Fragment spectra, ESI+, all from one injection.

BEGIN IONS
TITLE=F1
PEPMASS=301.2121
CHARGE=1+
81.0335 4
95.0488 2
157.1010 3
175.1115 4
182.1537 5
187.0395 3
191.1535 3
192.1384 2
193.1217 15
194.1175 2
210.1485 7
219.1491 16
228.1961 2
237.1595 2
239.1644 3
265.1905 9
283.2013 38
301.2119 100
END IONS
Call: Ion formula C15H29N2O4+; adduct and structure open. Class: Carboxylic acids and derivatives. A better scan would help confirm this. Confidence 0.91. Elutes at 207 s.
Peak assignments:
301.2119 = C15H29N2O4+ precursor
283.2013 = C15H27N2O3+
265.1905 = C15H25N2O2+
239.1644 = C14H23O3+
237.1595 = C13H21N2O2+
228.1961 = C13H26NO2+
219.1491 = C13H19N2O+
210.1485 = C12H20NO2+
193.1217 = C12H17O2+
192.1384 = C12H18NO+
191.1535 = C12H19N2+
182.1537 = C11H20NO+
175.1115 = C12H15O+
157.1010 = C12H13+
95.0488 = C6H7O+
81.0335 = C5H5O+
Structure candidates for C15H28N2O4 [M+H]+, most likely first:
12% 6-amino-2-(9-oxononanoylamino)hexanoic acid, NCCCCC(NC(=O)CCCCCCCC=O)C(=O)O
7% 6-amino-2-(8-oxononanoylamino)hexanoic acid, CC(=O)CCCCCCC(=O)NC(CCCCN)C(=O)O
81% other

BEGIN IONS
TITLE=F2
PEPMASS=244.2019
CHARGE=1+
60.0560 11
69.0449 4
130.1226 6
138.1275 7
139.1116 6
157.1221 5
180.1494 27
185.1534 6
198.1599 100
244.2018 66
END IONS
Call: Best ion formula, uncertain: C12H26N3O2+. Another ion of the same compound would help confirm this. Confidence 0.63. Elutes at 212 s.
Peak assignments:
244.2018 = C12H26N3O2+ precursor
198.1599 = C10H20N3O+
185.1534 = C11H21O2+
180.1494 = C10H18N3+
157.1221 = C9H17O2+
139.1116 = C9H15O+
138.1275 = C9H16N+
130.1226 = C7H16NO+
69.0449 = C3H5N2+

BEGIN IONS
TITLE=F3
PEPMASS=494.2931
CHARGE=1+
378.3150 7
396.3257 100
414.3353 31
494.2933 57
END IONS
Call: Ion C27H44NO5S+, likely [M+H]+ of C27H43NO5S; structure open. Class: Steroids and steroid derivatives. Confidence 0.86. Elutes at 212 s.
Peak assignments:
494.2933 = C27H44NO5S+ precursor
414.3353 = C27H44NO2+
396.3257 = C27H42NO+
Structure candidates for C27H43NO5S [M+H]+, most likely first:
14% CC1CCC2(NC1)OC1CC3C4CC=C5CC(OS(=O)(=O)O)CCC5(C)C4CCC3(C)C1C2C (in silico)
86% other

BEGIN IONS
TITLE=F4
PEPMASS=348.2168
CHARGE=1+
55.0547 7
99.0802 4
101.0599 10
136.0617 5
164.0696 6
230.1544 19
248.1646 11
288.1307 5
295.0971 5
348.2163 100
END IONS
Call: Best ion formula, uncertain: C20H30NO4+. Confidence 0.89. Elutes at 213 s.
Peak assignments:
348.2163 = C20H30NO4+ precursor
248.1646 = C15H22NO2+
230.1544 = C15H20NO+
164.0696 = C9H10NO2+
101.0599 = C5H9O2+
99.0802 = C6H11O+
55.0547 = C4H7+
Structure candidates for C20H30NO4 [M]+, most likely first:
13% O=C(O)CCCCCCCC=Cc1cccc[n+]1CCCCC(=O)O (in silico)
4% O=C(O)CCCCCCCC=Cc1ccc[n+](CCCCC(=O)O)c1 (in silico)
83% other

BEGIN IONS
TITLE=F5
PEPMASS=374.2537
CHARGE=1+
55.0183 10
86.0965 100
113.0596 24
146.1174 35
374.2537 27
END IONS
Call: Ion C19H36NO6+, likely [M+H]+ of C19H35NO6; structure open. A better scan would help confirm this. Confidence 0.87. Elutes at 214 s.
Peak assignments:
374.2537 = C19H36NO6+ precursor
146.1174 = C7H16NO2+
113.0596 = C6H9O2+
86.0965 = C5H12N+
55.0183 = C3H3O+

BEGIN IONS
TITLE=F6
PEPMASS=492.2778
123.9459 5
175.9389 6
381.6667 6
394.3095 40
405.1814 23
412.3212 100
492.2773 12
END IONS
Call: Best ion formula, uncertain: C27H42NO5S+. Confidence 0.89. Elutes at 214 s.
Peak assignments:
492.2773 = C27H42NO5S+ precursor
412.3212 = C27H42NO2+
394.3095 = C27H40NO+

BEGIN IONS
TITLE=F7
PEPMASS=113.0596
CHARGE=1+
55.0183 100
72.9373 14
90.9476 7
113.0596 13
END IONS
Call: Ion formula C6H9O2+; adduct and structure open. A better scan would help confirm this. Confidence 0.97. Elutes at 216 s.
Peak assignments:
113.0596 = C6H9O2+ precursor
55.0183 = C3H3O+
Structure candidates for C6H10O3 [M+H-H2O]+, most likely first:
8% 2-hydroxypropyl prop-2-enoate, C=CC(=O)OCC(C)O
3% 3-hydroxypropyl prop-2-enoate, C=CC(=O)OCCCO
89% other

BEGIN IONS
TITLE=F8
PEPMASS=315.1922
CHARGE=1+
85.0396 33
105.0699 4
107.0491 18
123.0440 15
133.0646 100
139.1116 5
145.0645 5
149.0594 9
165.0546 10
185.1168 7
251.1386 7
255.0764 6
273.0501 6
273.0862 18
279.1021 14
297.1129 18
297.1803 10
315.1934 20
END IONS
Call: Best ion formula, uncertain: C18H28NaO3+. Another ion of the same compound would help confirm this. Confidence 0.85. Elutes at 217 s.
Peak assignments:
315.1934 = C18H28NaO3+ precursor
185.1168 = C10H17O3+
165.0546 = C9H9O3+
149.0594 = C9H9O2+
145.0645 = C10H9O+
139.1116 = C9H15O+
133.0646 = C9H9O+
123.0440 = C7H7O2+
107.0491 = C7H7O+
105.0699 = C8H9+

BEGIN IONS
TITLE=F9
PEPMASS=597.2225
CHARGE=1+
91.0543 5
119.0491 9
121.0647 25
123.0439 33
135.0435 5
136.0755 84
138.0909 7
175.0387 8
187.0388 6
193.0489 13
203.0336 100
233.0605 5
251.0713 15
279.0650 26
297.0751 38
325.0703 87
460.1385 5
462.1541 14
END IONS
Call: Ion C34H33N2O8+, likely [M+H]+ of C34H32N2O8; structure open. Confidence 0.78. Elutes at 220 s.
Peak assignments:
462.1541 = C26H24NO7+
460.1385 = C26H22NO7+
325.0703 = C18H13O6+
297.0751 = C17H13O5+
279.0650 = C17H11O4+
233.0605 = C16H9O2+
203.0336 = C11H7O4+
193.0489 = C10H9O4+
187.0388 = C11H7O3+
175.0387 = C10H7O3+
138.0909 = C8H12NO+
136.0755 = C8H10NO+
135.0435 = C8H7O2+
123.0439 = C7H7O2+
121.0647 = C8H9O+
119.0491 = C8H7O+
91.0543 = C7H7+
Structure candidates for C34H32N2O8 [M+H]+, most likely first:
6% O=C(C=Cc1cc(O)c2c(c1)C(C(=O)NCCc1ccc(O)cc1)C(c1ccc(O)c(O)c1)O2)NCCc1ccc(O)cc1
6% Cannabisin B, O=C(NCCc1ccc(O)cc1)C1=Cc2cc(O)c(O)cc2C(c2ccc(O)c(O)c2)C1C(=O)NCCc1ccc(O)cc1
4% O=C(C=C1c2cc(O)c(O)cc2C(c2ccc(O)c(O)c2)C1C(=O)NCCc1ccc(O)cc1)NCCc1ccc(O)cc1
84% other

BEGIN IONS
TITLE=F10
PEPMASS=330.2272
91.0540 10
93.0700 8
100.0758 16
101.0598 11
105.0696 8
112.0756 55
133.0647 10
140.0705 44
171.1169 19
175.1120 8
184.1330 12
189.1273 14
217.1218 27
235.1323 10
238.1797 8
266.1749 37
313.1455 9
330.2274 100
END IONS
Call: Best ion formula, uncertain: C17H32NO5+. A better scan would help confirm this. Confidence 0.87. Elutes at 220 s.
Peak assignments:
330.2274 = C17H32NO5+ precursor
266.1749 = C15H24NO3+
238.1797 = C14H24NO2+
235.1323 = C14H19O3+
217.1218 = C14H17O2+
184.1330 = C10H18NO2+
175.1120 = C12H15O+
171.1169 = C13H15+
140.0705 = C7H10NO2+
133.0647 = C9H9O+
112.0756 = C6H10NO+
105.0696 = C8H9+
101.0598 = C5H9O2+
100.0758 = C5H10NO+
93.0700 = C7H9+
91.0540 = C7H7+

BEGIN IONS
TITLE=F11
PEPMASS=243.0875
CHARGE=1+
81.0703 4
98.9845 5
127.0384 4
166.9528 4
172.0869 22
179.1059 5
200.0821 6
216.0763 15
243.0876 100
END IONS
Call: Likely lumichrome, Cc1cc2nc3[nH]c(=O)[nH]c(=O)c3nc2cc1C (C12H10N4O2, [M+H]+). Class: Pteridines and derivatives. Confidence 0.89. Elutes at 222 s.
Peak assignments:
243.0876 = C12H11N4O2+ precursor
216.0763 = C11H10N3O2+
200.0821 = C11H10N3O+
172.0869 = C10H10N3+
127.0384 = C4H5N3O2+•
Structure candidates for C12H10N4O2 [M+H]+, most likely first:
89% lumichrome, Cc1cc2nc3[nH]c(=O)[nH]c(=O)c3nc2cc1C
11% other

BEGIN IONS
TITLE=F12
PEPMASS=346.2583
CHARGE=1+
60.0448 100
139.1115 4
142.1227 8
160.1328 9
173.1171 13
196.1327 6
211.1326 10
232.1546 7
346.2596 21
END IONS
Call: Best ion formula, uncertain: C18H36NO5+. A better scan would help confirm this. Confidence 0.80. Elutes at 227 s.
Peak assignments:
346.2596 = C18H36NO5+ precursor
232.1546 = C11H22NO4+
173.1171 = C9H17O3+
160.1328 = C8H18NO2+
142.1227 = C8H16NO+
139.1115 = C9H15O+
60.0448 = C2H6NO+

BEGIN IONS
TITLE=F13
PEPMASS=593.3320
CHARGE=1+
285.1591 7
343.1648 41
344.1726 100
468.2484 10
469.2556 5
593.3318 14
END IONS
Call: Ion C33H45N4O6+, likely [M+H]+ of C33H44N4O6; structure open. Class: Tetrapyrroles and derivatives. Confidence 0.74. Elutes at 232 s.
Peak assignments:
593.3318 = C33H45N4O6+ precursor
468.2484 = C26H34N3O5+
344.1726 = C19H24N2O4+•
343.1648 = C19H23N2O4+
285.1591 = C17H21N2O2+
Structure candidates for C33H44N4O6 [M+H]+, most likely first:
16% CCC1=C(C)C(Cc2[nH]c(C=C3N=C(CC4NC(=O)C(C)C4CC)C(C)=C3CCC(=O)O)c(CCC(=O)O)c2C)NC1=O (in silico)
84% other

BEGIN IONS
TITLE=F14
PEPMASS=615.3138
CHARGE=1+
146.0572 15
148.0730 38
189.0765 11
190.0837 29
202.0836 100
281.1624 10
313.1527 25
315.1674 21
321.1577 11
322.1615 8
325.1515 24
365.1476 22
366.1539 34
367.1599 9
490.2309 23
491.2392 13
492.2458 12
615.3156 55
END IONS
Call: Tentatively Urobilinogen, CCC1=C(C)C(Cc2[nH]c(Cc3[nH]c(CC4NC(=O)C(C)=C4CC)c(C)c3CCC(=O)O)c(CCC(=O)O)c2C)NC1=O (C33H44N4O6, [M+Na]+). Class: Tetrapyrroles and derivatives. Confidence 0.63. Elutes at 234 s.
Peak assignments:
615.3156 = C33H44N4NaO6+ precursor
492.2458 = C26H35N3NaO5+
491.2392 = C28H36NaO6+
490.2309 = C26H33N3NaO5+
365.1476 = C19H22N2NaO4+
322.1615 = C15H25NNaO5+
321.1577 = C18H22N2NaO2+
315.1674 = C16H24N2NaO3+
313.1527 = C16H22N2NaO3+
281.1624 = C16H22N2NaO+
202.0836 = C10H13NNaO2+
190.0837 = C9H13NNaO2+
148.0730 = C7H11NNaO+
146.0572 = C7H9NNaO+
Structure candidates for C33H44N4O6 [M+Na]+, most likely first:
63% Urobilinogen, CCC1=C(C)C(Cc2[nH]c(Cc3[nH]c(CC4NC(=O)C(C)=C4CC)c(C)c3CCC(=O)O)c(CCC(=O)O)c2C)NC1=O
4% CCC1=C(C)C(Cc2[nH]c(Cc3[nH]c(CC4NC(=O)C(CC)=C4C)c(C)c3CCC(=O)O)c(CCC(=O)O)c2C)NC1=O
33% other

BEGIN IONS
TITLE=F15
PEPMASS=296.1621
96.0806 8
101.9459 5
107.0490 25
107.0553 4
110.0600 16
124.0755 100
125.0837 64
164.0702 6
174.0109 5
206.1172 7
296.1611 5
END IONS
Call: Formula candidates: C12H27NO5P+, score 0.72. If right, neutral C12H26NO5P, [M+H]+. Under C12H27NO5P+: main product ions: 206.1172 C12H16NO2+, 164.0702 C9H10NO2+, 124.0755 C7H10NO+, 110.0600 C6H8NO+, 107.0490 C7H7O+, 96.0806 C6H10N+. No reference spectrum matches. Elutes at 234 s.

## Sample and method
Source given for the study: environmental samples
Mass spectrometer: Q Exactive
Method: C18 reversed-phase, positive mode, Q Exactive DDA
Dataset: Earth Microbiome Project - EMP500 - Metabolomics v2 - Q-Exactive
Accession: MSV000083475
